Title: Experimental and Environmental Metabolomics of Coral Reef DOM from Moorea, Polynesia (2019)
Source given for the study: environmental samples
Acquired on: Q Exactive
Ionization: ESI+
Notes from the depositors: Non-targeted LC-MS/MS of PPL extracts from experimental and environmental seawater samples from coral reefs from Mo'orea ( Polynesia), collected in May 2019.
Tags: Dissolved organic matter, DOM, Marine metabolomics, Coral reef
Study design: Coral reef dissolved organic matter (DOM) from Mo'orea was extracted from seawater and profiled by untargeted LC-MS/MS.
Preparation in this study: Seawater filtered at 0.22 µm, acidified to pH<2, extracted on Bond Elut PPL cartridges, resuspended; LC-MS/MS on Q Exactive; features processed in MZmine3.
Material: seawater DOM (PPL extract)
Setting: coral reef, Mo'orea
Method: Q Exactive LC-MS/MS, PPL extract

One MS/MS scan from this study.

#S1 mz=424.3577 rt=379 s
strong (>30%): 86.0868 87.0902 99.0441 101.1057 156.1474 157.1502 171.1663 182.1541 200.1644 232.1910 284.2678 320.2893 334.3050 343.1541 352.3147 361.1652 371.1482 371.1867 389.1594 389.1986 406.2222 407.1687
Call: By mass alone: 99.0441 C5H7O2+. No formula scored well. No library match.
